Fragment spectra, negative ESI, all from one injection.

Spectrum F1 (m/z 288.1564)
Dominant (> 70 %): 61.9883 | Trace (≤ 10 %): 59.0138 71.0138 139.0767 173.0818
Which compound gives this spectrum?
Tentative formulas, best first: C12H22N3O5- 0.59. If C12H22N3O5-: fragments: 173.0818 C8H13O4-, 139.0767 C8H11O2-, 71.0138 C3H3O2-, 59.0138 C2H3O2-. CE 27.5.

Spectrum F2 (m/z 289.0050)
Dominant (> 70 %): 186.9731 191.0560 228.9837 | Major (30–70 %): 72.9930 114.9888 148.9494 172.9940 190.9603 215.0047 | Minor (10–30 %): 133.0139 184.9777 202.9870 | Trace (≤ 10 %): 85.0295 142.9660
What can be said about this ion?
Precursor loses C2H4O2 to 228.9837, C2H2O3 to 215.0047. Fragments with one fitting formula: 85.0295 C4H5O2-, 72.9930 C2HO3-. CE 27.5.

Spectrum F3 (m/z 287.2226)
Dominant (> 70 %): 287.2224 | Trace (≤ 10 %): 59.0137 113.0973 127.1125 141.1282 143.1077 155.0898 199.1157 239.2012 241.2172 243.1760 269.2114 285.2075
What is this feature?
Composition C16H31O4-; not identified further. Likely class: Fatty Acyls. Estimated probability 1.00. CE 27.5.
Fragment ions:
- 287.2224: precursor
- 241.2172: C15H29O2- loss of CH2O2
- 143.1077: C8H15O2-
- 141.1282: C9H17O-
- 127.1125: C8H15O-
- 113.0973: C7H13O-
- 59.0137: C2H3O2-

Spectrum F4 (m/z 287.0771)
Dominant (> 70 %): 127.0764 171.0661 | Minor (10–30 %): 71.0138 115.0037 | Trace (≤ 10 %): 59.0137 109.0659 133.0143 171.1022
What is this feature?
Ion formula probably C12H15O8-. Estimated probability 0.89. CE 27.5.
Fragment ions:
- 171.1022: C9H15O3-
- 171.0661: C8H11O4-
- 133.0143: C4H5O5-
- 127.0764: C7H11O2-
- 115.0037: C4H3O4-
- 109.0659: C7H9O-
- 71.0138: C3H3O2-
- 59.0137: C2H3O2-

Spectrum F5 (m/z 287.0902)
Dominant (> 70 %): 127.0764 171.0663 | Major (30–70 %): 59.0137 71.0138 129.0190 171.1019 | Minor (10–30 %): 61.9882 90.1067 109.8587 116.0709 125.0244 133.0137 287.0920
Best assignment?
Tentative formulas, best first: C9H20O8P- 0.81. If C9H20O8P-: main product ions: 171.0663 C8H11O4-, 133.0137 C4H5O5-, 129.0190 C5H5O4-, 127.0764 C7H11O2-, 125.0244 C6H5O3-, 71.0138 C3H3O2-, 59.0137 C2H3O2-. CE 27.5.

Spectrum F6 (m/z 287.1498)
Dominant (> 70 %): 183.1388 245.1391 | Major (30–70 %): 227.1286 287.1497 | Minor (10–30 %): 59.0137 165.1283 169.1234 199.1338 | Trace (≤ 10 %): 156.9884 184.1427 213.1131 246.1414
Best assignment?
Composition C14H23O6-; not identified further. Likely class: Fatty Acyls. Estimated probability 1.00. CE 27.5.
Fragment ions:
- 287.1497: precursor
- 227.1286: C12H19O4- loss of C2H4O2
- 213.1131: C11H17O4- loss of C3H6O2
- 199.1338: C11H19O3- loss of C3H4O3
- 183.1388: C11H19O2-
- 169.1234: C10H17O2-
- 165.1283: C11H17O-
- 59.0137: C2H3O2-

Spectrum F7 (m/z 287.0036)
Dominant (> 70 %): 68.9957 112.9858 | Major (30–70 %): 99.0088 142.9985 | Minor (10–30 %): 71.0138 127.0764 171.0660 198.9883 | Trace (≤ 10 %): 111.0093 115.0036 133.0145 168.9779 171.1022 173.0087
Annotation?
Fragments with one fitting formula: 142.9985 C5H3O5-, 115.0036 C4H3O4-, 111.0093 C5H3O3-, 99.0088 C4H3O3-, 71.0138 C3H3O2-. CE 27.5.

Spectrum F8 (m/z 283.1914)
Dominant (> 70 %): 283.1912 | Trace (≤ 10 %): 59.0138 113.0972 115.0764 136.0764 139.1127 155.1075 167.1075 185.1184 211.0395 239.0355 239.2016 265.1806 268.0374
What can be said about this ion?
Composition C16H27O4-; not identified further. Estimated probability 1.00. CE 27.5.
Fragment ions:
- 283.1912: precursor
- 239.2016: C15H27O2- loss of CO2
- 185.1184: C10H17O3- loss of C6H10O
- 167.1075: C10H15O2-
- 155.1075: C9H15O2-
- 139.1127: C9H15O-
- 115.0764: C6H11O2-
- 113.0972: C7H13O-
- 59.0138: C2H3O2-

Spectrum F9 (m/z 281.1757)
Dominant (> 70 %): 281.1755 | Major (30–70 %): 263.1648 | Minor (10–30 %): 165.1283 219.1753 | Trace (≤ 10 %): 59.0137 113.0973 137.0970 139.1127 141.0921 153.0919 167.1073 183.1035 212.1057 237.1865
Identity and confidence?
Composition C16H25O4-; not identified further. Likely class: Fatty Acyls. Estimated probability 1.00. CE 27.5.
Fragment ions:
- 281.1755: precursor
- 237.1865: C15H25O2- loss of CO2
- 219.1753: C15H23O- loss of CH2O3
- 183.1035: C10H15O3- loss of C6H10O
- 167.1073: C10H15O2-
- 165.1283: C11H17O-
- 153.0919: C9H13O2-
- 141.0921: C8H13O2-
- 139.1127: C9H15O-
- 137.0970: C9H13O-
- 113.0973: C7H13O-
- 59.0137: C2H3O2-

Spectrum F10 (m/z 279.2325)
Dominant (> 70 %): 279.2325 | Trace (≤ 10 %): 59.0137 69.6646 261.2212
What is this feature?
Composition C18H31O2-; not identified further. CE 27.5.

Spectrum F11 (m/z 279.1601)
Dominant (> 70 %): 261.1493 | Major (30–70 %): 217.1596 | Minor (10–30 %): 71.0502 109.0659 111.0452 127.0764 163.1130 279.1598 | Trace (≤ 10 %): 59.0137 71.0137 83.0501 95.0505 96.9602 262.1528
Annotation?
Ion C16H23O4-, likely [M-H]- of C16H24O4; structure open. Estimated probability 1.00. CE 27.5.
Fragment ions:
- 279.1598: precursor
- 217.1596: C15H21O- loss of CH2O3
- 163.1130: C11H15O-
- 127.0764: C7H11O2-
- 111.0452: C6H7O2-
- 109.0659: C7H9O-
- 95.0505: C6H7O-
- 83.0501: C5H7O-
- 71.0502: C4H7O-
- 71.0137: C3H3O2-
- 59.0137: C2H3O2-
Ranked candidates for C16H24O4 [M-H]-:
- CCC(O)C=CC1CCC(=O)C1CC=CCCC(=O)O, p=0.39
- not listed, p=0.61

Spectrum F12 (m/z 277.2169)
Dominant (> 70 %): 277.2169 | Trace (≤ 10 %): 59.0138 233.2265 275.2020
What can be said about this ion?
Composition C18H29O2-; not identified further. CE 27.5.

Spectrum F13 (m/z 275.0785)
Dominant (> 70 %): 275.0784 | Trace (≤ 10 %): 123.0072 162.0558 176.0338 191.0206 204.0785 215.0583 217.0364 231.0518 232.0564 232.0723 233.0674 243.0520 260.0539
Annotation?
Composition C12H11N4O4-; not identified further. Estimated probability 1.00. CE 27.5.
Fragment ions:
- 275.0784: precursor
- 217.0364: C9H5N4O3- loss of C3H6O
- 215.0583: C10H7N4O2- loss of C2H4O2
- 204.0785: C10H10N3O2- loss of C2HNO2
- 176.0338: C7H4N4O2-•
- 162.0558: C9H8NO2-
- 123.0072: C4HN3O2-•

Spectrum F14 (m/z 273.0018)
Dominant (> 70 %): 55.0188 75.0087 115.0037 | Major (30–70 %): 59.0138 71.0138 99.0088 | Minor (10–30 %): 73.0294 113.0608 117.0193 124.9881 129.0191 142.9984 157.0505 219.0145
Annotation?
Tentative formulas, best first: C6H10O10P- 0.75. If right, neutral C6H11O10P, [M-H]-. If C6H10O10P-: main product ions: 142.9984 C5H3O5-, 129.0191 C5H5O4-, 117.0193 C4H5O4-, 115.0037 C4H3O4-, 99.0088 C4H3O3-, 75.0087 C2H3O3-, 73.0294 C3H5O2-, 71.0138 C3H3O2-, 59.0138 C2H3O2-, 55.0188 C3H3O-. CE 27.5.

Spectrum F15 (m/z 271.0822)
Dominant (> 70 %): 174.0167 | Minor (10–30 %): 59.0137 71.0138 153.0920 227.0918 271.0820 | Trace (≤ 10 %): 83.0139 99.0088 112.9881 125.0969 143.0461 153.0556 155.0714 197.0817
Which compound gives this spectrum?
Ion formula probably C12H15O7-. Estimated probability 0.89. CE 27.5.
Fragment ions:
- 271.0820: precursor
- 197.0817: C10H13O4- loss of C2H2O3
- 174.0167: C6H6O6-•
- 155.0714: C8H11O3-
- 153.0920: C9H13O2-
- 153.0556: C8H9O3-
- 125.0969: C8H13O-
- 112.9881: C4HO4-
- 99.0088: C4H3O3-
- 83.0139: C4H3O2-
- 71.0138: C3H3O2-
- 59.0137: C2H3O2-

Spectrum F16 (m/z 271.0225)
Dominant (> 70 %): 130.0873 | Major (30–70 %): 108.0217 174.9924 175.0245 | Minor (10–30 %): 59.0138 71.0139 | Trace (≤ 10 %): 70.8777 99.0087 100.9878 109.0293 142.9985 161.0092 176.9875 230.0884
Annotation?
Fragments with one fitting formula: 142.9985 C5H3O5-, 99.0087 C4H3O3-, 71.0139 C3H3O2-, 59.0138 C2H3O2-. CE 27.5.

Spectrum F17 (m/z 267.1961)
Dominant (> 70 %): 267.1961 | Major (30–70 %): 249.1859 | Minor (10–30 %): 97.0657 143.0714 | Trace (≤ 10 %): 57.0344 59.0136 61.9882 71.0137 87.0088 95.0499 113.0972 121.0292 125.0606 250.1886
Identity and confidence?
A weak lead: FA 16:2;O, C16H28O3, [M-H]-. Estimated probability 0.69. CE 27.5.
Fragment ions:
- 267.1961: precursor
- 249.1859: C16H25O2- loss of H2O
- 143.0714: C7H11O3-
- 125.0606: C7H9O2-
- 121.0292: C7H5O2-
- 113.0972: C7H13O-
- 97.0657: C6H9O-
- 95.0499: C6H7O-
- 87.0088: C3H3O3-
- 71.0137: C3H3O2-
- 59.0136: C2H3O2-
- 57.0344: C3H5O-

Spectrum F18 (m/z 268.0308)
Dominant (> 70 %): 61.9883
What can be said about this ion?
Tentative formulas, best first: C7H10NO10- 0.75. CE 27.5.

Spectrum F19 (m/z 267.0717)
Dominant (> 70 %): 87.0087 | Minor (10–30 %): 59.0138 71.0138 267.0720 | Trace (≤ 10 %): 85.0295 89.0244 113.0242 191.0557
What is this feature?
[M-H]- of C9H16O9; best candidate, uncertain: deamino-beta-neuraminic acid, O=C(O)C1(O)CC(O)C(O)C(C(O)C(O)CO)O1. Estimated probability 0.57. CE 27.5.
Fragment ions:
- 267.0720: precursor
- 191.0557: C7H11O6- loss of C2H4O3
- 113.0242: C5H5O3-
- 89.0244: C3H5O3-
- 87.0087: C3H3O3-
- 85.0295: C4H5O2-
- 71.0138: C3H3O2-
- 59.0138: C2H3O2-
Ranked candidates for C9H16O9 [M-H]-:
- deamino-beta-neuraminic acid, O=C(O)C1(O)CC(O)C(O)C(C(O)C(O)CO)O1, p=0.57
- siaX, O=C(O)C(=O)CC(O)C(O)C(O)C(O)C(O)CO, p=0.18
- not listed, p=0.25

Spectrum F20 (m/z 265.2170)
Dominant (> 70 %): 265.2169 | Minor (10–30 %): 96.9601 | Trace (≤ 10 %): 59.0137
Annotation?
Ion formula probably C17H29O2-. CE 27.5.

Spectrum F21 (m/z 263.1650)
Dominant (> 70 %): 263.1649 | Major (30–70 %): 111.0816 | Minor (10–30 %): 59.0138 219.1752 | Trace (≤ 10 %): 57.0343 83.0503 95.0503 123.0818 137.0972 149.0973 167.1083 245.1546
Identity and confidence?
A weak lead: FA 16:4;O, C16H24O3, [M-H]-. Estimated probability 0.62. CE 27.5.
Fragment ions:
- 263.1649: precursor
- 245.1546: C16H21O2- loss of H2O
- 219.1752: C15H23O- loss of CO2
- 167.1083: C10H15O2- loss of C6H8O
- 149.0973: C10H13O-
- 137.0972: C9H13O-
- 123.0818: C8H11O-
- 111.0816: C7H11O-
- 95.0503: C6H7O-
- 83.0503: C5H7O-
- 59.0138: C2H3O2-
- 57.0343: C3H5O-

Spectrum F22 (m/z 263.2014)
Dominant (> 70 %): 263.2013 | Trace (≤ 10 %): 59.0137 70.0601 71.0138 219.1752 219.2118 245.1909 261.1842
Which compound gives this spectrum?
A weak lead: FA 17:3, C17H28O2, [M-H]-. Estimated probability 0.58. CE 27.5.
Fragment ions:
- 263.2013: precursor
- 245.1909: C17H25O- loss of H2O
- 219.2118: C16H27- loss of CO2
- 219.1752: C15H23O- loss of C2H4O
- 71.0138: C3H3O2-
- 59.0137: C2H3O2-

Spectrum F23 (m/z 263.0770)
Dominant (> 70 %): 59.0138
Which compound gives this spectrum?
Ion C10H15O8-, likely [M-H]- of C10H16O8; structure open. Estimated probability 0.81. CE 27.5.
Fragment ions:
- 59.0138: C2H3O2-

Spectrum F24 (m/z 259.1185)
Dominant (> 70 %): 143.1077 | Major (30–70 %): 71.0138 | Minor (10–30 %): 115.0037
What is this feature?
Ion C12H19O6-, likely [M-H]- of C12H20O6; structure open. Estimated probability 0.89. CE 27.5.
Fragment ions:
- 143.1077: C8H15O2-
- 115.0037: C4H3O4-
- 71.0138: C3H3O2-
Ranked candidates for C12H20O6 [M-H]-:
- 2-(2-ethylhexanoyloxy)butanedioic acid, CCCCC(CC)C(=O)OC(CC(=O)O)C(=O)O, p=0.10
- 2-octanoyloxybutanedioic acid, CCCCCCCC(=O)OC(CC(=O)O)C(=O)O (in silico), p=0.08
- 3-hydroxy-4-octanoyloxy-4-oxobutanoic acid, CCCCCCCC(=O)OC(=O)C(O)CC(=O)O, p=0.05
- not listed, p=0.77

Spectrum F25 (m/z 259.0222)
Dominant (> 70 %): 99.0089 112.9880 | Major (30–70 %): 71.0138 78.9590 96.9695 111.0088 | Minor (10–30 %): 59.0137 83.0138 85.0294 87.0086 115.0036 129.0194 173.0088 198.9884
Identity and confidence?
Precursor loses C6H10O5 to 96.9695, C6H12O6 to 78.9590. Tentative formulas, best first: C6H12O9P- 0.89. If right, neutral C6H13O9P, [M-H]-. If C6H12O9P-: peaks explained: 173.0088 C6H5O6-, 129.0194 C5H5O4-, 115.0036 C4H3O4-, 112.9880 C4HO4-, 111.0088 C5H3O3-, 99.0089 C4H3O3-, 96.9695 H2O4P-, 87.0086 C3H3O3-, 85.0294 C4H5O2-, 83.0138 C4H3O2-, 78.9590 O3P-, 71.0138 C3H3O2-, 59.0137 C2H3O2-. CE 27.5.

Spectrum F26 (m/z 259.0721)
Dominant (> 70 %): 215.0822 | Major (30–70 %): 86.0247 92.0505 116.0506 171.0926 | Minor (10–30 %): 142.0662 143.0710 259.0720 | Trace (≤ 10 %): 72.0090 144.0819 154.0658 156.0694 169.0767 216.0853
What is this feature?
[M-H]- of C13H12N2O4; best candidate, uncertain: O=C(O)C1Cc2c([nH]c3ccccc23)C(C(=O)O)N1. Likely class: Harmala alkaloids. Estimated probability 0.64. CE 27.5.
Fragment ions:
- 259.0720: precursor
- 215.0822: C12H11N2O2- loss of CO2
- 171.0926: C11H11N2- loss of C2O4
- 169.0767: C11H9N2- loss of C2H2O4
- 154.0658: C11H8N-
- 144.0819: C10H10N-
- 142.0662: C10H8N-
- 116.0506: C8H6N-
- 92.0505: C6H6N-
- 86.0247: C3H4NO2-
- 72.0090: C2H2NO2-
Ranked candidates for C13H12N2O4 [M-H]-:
- O=C(O)C1Cc2c([nH]c3ccccc23)C(C(=O)O)N1, p=0.64
- not listed, p=0.36

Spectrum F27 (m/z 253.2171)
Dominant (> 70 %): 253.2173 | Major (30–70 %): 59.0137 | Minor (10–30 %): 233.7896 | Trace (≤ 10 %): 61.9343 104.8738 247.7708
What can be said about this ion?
Ion C16H29O2-, likely [M-H]- of C16H30O2; structure open. Estimated probability 0.78. CE 27.5.
Fragment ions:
- 253.2173: precursor
- 59.0137: C2H3O2-
Ranked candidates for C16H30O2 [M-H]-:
- 11Z-Tetradecenyl acetate, CCC=CCCCCCCCCCCOC(C)=O, p=0.28
- not listed, p=0.72

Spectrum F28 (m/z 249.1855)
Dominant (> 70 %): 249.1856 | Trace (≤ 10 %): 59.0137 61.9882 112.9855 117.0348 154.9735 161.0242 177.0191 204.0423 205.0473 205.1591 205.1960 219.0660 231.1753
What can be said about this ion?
Composition C16H25O2-; not identified further. CE 27.5.

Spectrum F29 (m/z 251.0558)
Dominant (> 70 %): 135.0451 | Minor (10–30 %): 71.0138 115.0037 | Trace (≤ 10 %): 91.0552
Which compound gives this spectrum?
Tentatively 2-(4-methylbenzoyl)oxybutanedioic acid, Cc1ccc(C(=O)OC(CC(=O)O)C(=O)O)cc1 or a related isomer (C12H12O6, [M-H]-). Likely class: Benzene and substituted derivatives. Estimated probability 0.51. CE 27.5.
Fragment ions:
- 135.0451: C8H7O2-
- 115.0037: C4H3O4-
- 91.0552: C7H7-
- 71.0138: C3H3O2-
Ranked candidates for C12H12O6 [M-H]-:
- 2-(4-methylbenzoyl)oxybutanedioic acid, Cc1ccc(C(=O)OC(CC(=O)O)C(=O)O)cc1, p=0.41
- not listed, p=0.59

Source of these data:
Study organism: Solanum nigrum
MS platform: Q Exactive
Title: Reference metabolome of Solanum nigrum, several tissues, redundant spectra removed
